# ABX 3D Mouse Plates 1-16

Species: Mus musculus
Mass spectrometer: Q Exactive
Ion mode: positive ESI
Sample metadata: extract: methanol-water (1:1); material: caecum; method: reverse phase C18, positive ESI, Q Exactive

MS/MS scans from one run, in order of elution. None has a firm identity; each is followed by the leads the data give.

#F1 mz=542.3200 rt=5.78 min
71.0732 3
81.0700 3
83.0854 3
86.0965 38 C5H12N+
104.1071 100 C5H14NO+
146.9818 53 C2H5NaO4P+
184.0735 45
185.0797 3
245.9435 3
281.1733 4
337.2745 16 C21H37O3+
443.9845 4
482.2372 5
483.2481 33 C23H41NaO7P+
542.3235 14 C26H50NNaO7P+ precursor
Best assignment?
Likely formula C26H50NO7P ([M+Na]+, ion C26H50NNaO7P+). Class: Glycerophospholipids. (p = 0.93)

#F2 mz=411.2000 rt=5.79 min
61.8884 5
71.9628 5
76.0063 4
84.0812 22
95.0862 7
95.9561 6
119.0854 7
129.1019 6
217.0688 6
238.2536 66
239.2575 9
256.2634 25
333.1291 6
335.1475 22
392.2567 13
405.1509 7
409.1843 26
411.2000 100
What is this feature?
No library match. Formula: undetermined. Low-mass fragments fit 119.0854 C9H11+, 95.0862 C7H11+, 84.0812 C5H10N+.

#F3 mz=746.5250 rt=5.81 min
59.0497 91 C3H7O+
72.0816 3
84.0810 6
86.0967 18
103.0757 10 C5H11O2+
104.1074 3
110.0715 3
117.0913 18 C6H13O2+
120.0810 3
129.1032 4
131.0704 100 C6H11O3+
136.0762 4
175.1336 5 C9H19O3+
291.9735 3
637.1243 3
Identity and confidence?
Tentative composition C36H76NO14+. (p = 0.78)

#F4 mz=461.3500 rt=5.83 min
60.0561 4
67.0545 6 C5H7+
70.0655 36 C4H8N+
79.0545 5 C6H7+
81.0702 12 C6H9+
91.0545 4 C7H7+
93.0699 6 C7H9+
95.0857 7 C7H11+
112.0869 12 C5H10N3+
115.0864 6 C5H11N2O+
116.0708 18 C5H10NO2+
119.0859 11 C9H11+
121.1012 5 C9H13+
126.0223 13
133.1014 5 C10H13+
158.0929 23 C6H12N3O2+
175.1188 14 C6H15N4O2+
184.0738 5 C10H8N4+•
299.2575 6 C18H35O3+
337.2526 5 C24H33O+
419.2220 20
461.3496 100 C26H45N4O3+ precursor
What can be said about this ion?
Likely the lipid FA 20:4 amide of arginine (C26H44N4O3, [M+H]+). (p = 0.75)

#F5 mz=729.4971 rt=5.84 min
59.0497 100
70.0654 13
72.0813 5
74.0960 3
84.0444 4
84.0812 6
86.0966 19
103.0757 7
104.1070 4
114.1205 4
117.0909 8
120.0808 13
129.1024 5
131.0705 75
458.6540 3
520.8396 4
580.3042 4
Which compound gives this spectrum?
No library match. Ranked ion formulas (unconfirmed): C42H70N2O6P+ (score 0.16, explains 86%). Low-mass fragments fit 131.0705 C6H11O3+, 120.0808 C8H10N+, 117.0909 C6H13O2+, 103.0757 C5H11O2+, 86.0966 C5H12N+, 84.0812 C5H10N+, 70.0654 C4H8N+, 59.0497 C3H7O+.

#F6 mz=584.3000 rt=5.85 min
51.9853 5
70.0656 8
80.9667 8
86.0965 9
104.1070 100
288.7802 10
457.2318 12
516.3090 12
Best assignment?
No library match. Ranked ion formulas (unconfirmed): C29H47NO9P+ (score 0.09, explains 74%). Low-mass fragments fit 104.1070 C5H14NO+, 86.0965 C5H12N+, 70.0656 C4H8N+.

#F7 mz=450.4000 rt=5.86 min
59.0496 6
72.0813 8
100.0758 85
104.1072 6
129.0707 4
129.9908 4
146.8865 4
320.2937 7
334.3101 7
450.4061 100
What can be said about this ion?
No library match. Formula: undetermined. Low-mass fragments fit 129.0707 C10H9+, 104.1072 C5H14NO+, 100.0758 C5H10NO+, 72.0813 C4H10N+, 59.0496 C3H7O+.

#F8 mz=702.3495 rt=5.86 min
70.0654 5 C4H8N+
72.0812 6 C4H10N+
84.0811 4 C5H10N+
86.0967 16 C5H12N+
97.0980 3
110.0713 5 C5H8N3+
152.0559 37 C4H10NO5+
179.0434 3 C6H8N2NaO3+
184.0462 16
205.7556 3
249.1069 5
281.0988 22
293.1220 21
319.1386 6
335.1328 65
340.0973 6
434.1644 8
451.1658 5
464.1760 14
498.1642 4
558.6196 4
702.3511 100 C33H53N5NaO8S+ precursor
What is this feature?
Likely formula C33H53N5O8S ([M+Na]+, ion C33H53N5NaO8S+). (p = 0.73)

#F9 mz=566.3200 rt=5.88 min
69.0703 3
81.0701 4
86.0967 52 C5H12N+
91.0545 6 C7H7+
93.0699 4 C7H9+
104.1071 100 C5H14NO+
105.0699 5 C8H9+
119.0861 7 C9H11+
125.8472 3
146.9819 90 C2H5NaO4P+
198.9700 4
201.9053 4
383.2571 16
507.2513 44
508.2570 5
559.3441 4
566.3217 7 C28H50NNaO7P+ precursor
Identity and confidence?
Likely formula C28H50NO7P ([M+Na]+, ion C28H50NNaO7P+). Class: Glycerophospholipids. (p = 0.94)

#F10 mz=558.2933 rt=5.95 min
51.9327 1
83.9541 2
86.0966 20 C5H12N+
104.1070 100 C5H14NO+
122.8473 2
184.0735 2
473.7136 2
499.2257 13
558.2978 3 C26H50KNO7P+ precursor
Identity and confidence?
Tentatively the lipid LPC 18:2 (C26H50NO7P, [M+K]+). (p = 0.58)

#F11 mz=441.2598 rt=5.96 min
55.0549 1
57.0340 6 C3H5O+
57.0704 5 C4H9+
62.0606 1
69.0702 9 C5H9+
71.0859 4 C5H11+
75.0442 2
83.0857 9 C6H11+
85.0285 1
85.1014 2
95.0855 2
97.1011 7 C7H13+
98.9843 50 H4O4P+
109.1011 1
111.1171 4 C8H15+
125.1330 2
155.0106 100 C3H8O5P+
173.0213 12 C3H10O6P+
193.1943 1
229.0484 12 C6H14O7P+
299.2581 8 C18H35O3+
300.2622 1
What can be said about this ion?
Tentatively the lipid LPG O-14:1 (C20H41O8P, [M+H]+). (p = 0.64)

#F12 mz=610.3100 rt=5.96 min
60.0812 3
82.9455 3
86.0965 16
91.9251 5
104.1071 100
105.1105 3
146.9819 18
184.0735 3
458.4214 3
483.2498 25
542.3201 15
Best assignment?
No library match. Formula: undetermined. Low-mass fragments fit 104.1071 C5H14NO+, 86.0965 C5H12N+.

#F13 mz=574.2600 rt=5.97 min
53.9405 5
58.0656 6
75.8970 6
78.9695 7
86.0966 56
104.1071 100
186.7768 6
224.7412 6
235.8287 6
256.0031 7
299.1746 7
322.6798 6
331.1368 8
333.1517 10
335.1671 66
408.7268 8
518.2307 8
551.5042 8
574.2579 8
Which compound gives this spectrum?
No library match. Formula: undetermined. Low-mass fragments fit 104.1071 C5H14NO+, 86.0966 C5H12N+, 58.0656 C3H8N+.

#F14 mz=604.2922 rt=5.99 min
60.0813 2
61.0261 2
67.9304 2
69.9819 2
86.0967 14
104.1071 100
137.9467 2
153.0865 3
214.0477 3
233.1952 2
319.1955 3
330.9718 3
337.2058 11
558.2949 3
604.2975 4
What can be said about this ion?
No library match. Formula: undetermined. Low-mass fragments fit 104.1071 C5H14NO+, 86.0967 C5H12N+.

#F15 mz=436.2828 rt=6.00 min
65.0710 6
70.0653 12 C4H8N+
81.0701 24 C6H9+
95.0857 14 C7H11+
98.9845 24 H4O4P+
104.1072 11 C5H14NO+
112.0870 7
137.0002 30 C3H6O4P+
155.0106 46 C3H8O5P+
158.0930 27
193.0251 7
201.9884 6
223.8681 6
264.2685 100 C18H34N+
265.0576 6
282.2785 55 C18H36NO+
418.2689 12
436.2813 33 C21H43NO6P+ precursor
Annotation?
Tentatively the lipid LPE O-16:2 (C21H42NO6P, [M+H]+). (p = 0.64)

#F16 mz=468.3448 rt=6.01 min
60.0813 3
86.0966 13 C5H12N+
104.1071 100 C5H14NO+
105.1104 3
125.0001 6 C2H6O4P+
184.0735 22 C5H15NO4P+
468.3466 13 C23H51NO6P+ precursor
What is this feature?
Likely the lipid LPC O-15:0 (C23H50NO6P, [M+H]+). (p = 0.83)

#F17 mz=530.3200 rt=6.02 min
52.9872 2
60.9006 2
86.0968 20 C5H12N+
104.1071 100 C5H14NO+
146.9826 19 C2H5NaO4P+
325.2747 6 C20H37O3+
465.9494 3
471.2482 36 C22H41NaO7P+
530.3217 13 C25H50NNaO7P+ precursor
Identity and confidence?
Tentatively the lipid LPC 17:1 (C25H50NO7P, [M+Na]+). (p = 0.66)

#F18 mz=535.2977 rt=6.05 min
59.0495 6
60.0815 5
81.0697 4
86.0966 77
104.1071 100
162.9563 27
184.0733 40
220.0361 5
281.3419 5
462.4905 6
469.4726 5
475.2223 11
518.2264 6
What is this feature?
Tentatively the lipid LPC 16:0 or its isomer PC O-16:0 (C24H50NO7P, [M+K]+). What was isolated is the M+1 isotope of that ion. (p = 0.62)

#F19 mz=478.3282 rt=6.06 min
57.0705 7 C4H9+
62.0604 14 C2H8NO+
67.0547 4 C5H7+
69.0704 9 C5H9+
71.0732 5
71.0857 9 C5H11+
81.0700 10 C6H9+
86.0966 91 C5H12N+
93.0702 3
95.0856 14 C7H11+
97.1012 3
104.1071 30 C5H14NO+
109.1013 5 C8H13+
121.1014 3
125.0000 31 C2H6O4P+
163.0161 29 C5H8O4P+
181.0262 11 C5H10O5P+
184.0735 16 C5H15NO4P+
306.2822 4
337.2744 53 C21H37O3+
419.2548 12 C21H40O6P+
478.3297 100 C24H49NO6P+ precursor
Best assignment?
Likely the lipid LPC 16:0 (C24H50NO7P, [M+H-H2O]+). (p = 0.80)

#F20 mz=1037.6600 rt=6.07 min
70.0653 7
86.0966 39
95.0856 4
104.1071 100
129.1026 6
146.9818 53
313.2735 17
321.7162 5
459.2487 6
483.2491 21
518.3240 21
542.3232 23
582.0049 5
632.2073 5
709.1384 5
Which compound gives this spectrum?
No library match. Formula: undetermined. Low-mass fragments fit 129.1026 C6H13N2O+, 104.1071 C5H14NO+, 86.0966 C5H12N+, 70.0653 C4H8N+.

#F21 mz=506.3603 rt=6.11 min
60.0812 4
86.0967 15 C5H12N+
104.1071 100 C5H14NO+
105.1106 3
125.0001 8 C2H6O4P+
184.0738 16 C5H15NO4P+
226.9412 2
506.3615 12 C26H53NO6P+ precursor
What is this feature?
Likely the lipid LPC O-18:2 (C26H52NO6P, [M+H]+). (p = 0.78)

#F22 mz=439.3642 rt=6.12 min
60.0561 6
69.0702 3 C5H9+
70.0655 22 C4H8N+
72.0811 2 C4H10N+
81.0703 3 C6H9+
83.0857 2 C6H11+
95.0856 3 C7H11+
112.0870 11 C5H10N3+
113.0708 3 C5H9N2O+
114.1029 3 C5H12N3+
115.0868 10 C5H11N2O+
116.0708 18 C5H10NO2+
121.1009 2 C9H13+
130.0981 3 C5H12N3O+
135.1167 2 C10H15+
157.1083 2 C6H13N4O+
158.0927 35 C6H12N3O2+
175.1193 19 C6H15N4O2+
379.3332 3 C23H43N2O2+
380.3157 9 C23H42NO3+
422.3388 8 C24H44N3O3+
439.3649 100 C24H47N4O3+ precursor
What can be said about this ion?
Tentatively the lipid FA 18:1 amide of arginine (C24H46N4O3, [M+H]+). (p = 0.53)
